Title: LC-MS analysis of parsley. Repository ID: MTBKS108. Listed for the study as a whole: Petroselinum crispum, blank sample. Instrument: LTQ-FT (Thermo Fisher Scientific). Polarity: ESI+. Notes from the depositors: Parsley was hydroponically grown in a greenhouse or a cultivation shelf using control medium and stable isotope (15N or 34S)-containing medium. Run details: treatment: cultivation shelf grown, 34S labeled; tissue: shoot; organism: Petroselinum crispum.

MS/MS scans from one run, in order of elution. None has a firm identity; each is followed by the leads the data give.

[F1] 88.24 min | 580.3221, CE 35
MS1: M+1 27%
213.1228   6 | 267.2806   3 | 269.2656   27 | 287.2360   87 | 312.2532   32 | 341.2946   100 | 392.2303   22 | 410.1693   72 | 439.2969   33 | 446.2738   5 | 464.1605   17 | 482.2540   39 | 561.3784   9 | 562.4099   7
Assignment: Formula candidates: C29H46N3O9+, score 0.34. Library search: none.

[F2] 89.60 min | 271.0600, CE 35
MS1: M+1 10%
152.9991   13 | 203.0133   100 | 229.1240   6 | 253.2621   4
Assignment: Formula candidates: C15H11O5+, score 0.36. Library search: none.

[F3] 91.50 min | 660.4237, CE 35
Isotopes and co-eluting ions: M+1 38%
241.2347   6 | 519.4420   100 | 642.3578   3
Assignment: Formula candidates: C34H63NO9P+, score 0.34. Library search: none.

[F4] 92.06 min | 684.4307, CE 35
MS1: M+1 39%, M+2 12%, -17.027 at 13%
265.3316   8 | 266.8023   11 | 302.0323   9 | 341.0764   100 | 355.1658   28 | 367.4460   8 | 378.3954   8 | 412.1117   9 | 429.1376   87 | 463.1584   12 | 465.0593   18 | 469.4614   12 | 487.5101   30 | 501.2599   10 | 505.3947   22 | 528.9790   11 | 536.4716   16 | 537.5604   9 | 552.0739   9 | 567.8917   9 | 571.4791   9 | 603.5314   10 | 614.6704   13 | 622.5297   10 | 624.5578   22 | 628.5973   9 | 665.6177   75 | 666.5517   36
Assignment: Tentative composition C36H62NO11+. This ion alone may not settle the call.

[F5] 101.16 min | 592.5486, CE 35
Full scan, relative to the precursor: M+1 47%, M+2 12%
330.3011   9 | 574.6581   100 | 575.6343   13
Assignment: Reads as inorganic or metal-containing ion. This scan alone may not settle the call. Estimated probability 0.78.

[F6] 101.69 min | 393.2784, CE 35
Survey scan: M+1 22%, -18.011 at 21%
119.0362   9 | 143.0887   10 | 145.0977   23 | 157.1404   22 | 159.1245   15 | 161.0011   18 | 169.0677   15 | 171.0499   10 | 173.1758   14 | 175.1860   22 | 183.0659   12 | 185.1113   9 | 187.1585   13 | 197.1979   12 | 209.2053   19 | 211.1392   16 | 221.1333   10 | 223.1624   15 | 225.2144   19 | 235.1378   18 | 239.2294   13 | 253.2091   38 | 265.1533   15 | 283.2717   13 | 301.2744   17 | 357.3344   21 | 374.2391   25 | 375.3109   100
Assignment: Formula: undetermined. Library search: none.

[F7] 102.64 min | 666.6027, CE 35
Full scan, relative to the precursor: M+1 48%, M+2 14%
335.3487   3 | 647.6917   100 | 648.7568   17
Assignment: Reads as inorganic or metal-containing ion. Estimated probability 0.65.

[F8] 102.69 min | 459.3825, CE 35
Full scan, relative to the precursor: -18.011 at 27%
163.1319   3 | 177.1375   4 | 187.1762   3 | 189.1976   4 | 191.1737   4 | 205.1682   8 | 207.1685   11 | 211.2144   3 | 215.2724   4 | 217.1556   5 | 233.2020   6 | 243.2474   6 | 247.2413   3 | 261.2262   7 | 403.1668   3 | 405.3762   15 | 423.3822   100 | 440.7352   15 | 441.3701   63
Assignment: Tentative composition C30H51O3+.

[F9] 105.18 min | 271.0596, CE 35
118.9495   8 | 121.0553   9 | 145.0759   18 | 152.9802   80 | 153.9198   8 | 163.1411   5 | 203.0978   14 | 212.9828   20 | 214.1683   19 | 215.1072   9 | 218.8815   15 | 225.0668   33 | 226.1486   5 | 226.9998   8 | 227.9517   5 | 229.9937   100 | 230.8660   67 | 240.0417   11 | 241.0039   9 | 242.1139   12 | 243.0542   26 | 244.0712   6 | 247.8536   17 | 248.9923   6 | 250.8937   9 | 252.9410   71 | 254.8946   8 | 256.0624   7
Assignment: Tentative composition C15H11O5+. This scan alone may not settle the call. Some main peaks are unassigned, so the spectrum may be mixed.

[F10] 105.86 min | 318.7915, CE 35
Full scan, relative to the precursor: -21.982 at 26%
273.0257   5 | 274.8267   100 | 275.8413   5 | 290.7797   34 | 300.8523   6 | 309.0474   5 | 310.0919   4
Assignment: Reads as inorganic or metal-containing ion. Estimated probability 0.65.

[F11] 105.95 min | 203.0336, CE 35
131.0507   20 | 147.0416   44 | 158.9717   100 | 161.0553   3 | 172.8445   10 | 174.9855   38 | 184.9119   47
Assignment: Reads as inorganic or metal-containing ion. Estimated probability 0.80.
